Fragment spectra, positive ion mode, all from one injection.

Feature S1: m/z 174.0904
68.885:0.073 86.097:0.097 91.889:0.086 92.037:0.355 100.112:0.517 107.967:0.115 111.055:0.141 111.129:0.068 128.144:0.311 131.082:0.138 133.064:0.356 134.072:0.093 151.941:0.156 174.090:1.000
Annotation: Fragments with one fitting formula: 134.072 C7H8N3+, 100.112 C6H14N+, 86.097 C5H12N+. Commonly read as 86.097 (leucine or isoleucine immonium), though other structures fit. No formula scored well. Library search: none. It comes off at 403 s.

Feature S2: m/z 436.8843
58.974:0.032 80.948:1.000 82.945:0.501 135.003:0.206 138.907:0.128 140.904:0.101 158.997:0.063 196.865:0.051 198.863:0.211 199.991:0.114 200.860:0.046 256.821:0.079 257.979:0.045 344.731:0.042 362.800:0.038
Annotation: Likely inorganic or metal-containing ion. Estimated probability 0.65. It comes off at 18 s.

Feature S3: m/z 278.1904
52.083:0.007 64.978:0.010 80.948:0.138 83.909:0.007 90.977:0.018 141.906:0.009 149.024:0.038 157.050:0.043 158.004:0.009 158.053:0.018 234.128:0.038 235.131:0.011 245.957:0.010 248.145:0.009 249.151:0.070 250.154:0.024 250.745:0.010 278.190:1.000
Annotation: Composition C20H24N+; not identified further. A better scan would help confirm this. It comes off at 215 s.

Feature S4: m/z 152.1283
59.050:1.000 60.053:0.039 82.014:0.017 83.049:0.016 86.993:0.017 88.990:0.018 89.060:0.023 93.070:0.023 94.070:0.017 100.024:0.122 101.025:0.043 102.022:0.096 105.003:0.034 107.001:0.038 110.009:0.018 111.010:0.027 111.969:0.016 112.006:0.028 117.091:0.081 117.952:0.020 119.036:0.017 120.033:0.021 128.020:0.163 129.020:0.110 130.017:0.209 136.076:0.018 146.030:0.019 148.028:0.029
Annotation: Ion C6H18NO3+, likely [M+NH4]+ of C6H14O3; structure open. Class: Organooxygen compounds. A better scan would help confirm this. Estimated probability 0.92. It comes off at 38 s.
Possible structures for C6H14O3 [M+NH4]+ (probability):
  poly(propylene glycol) macromolecule, CC(O)COC(C)CO (10%)
  1,1'-oxydi-2-propanol, CC(O)COCC(C)O (6%)
  none of these (84%)
Assigned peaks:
  59.050: C3H7O+ loss of C3H11NO2
  117.091: C6H13O2+ loss of H2O + NH3
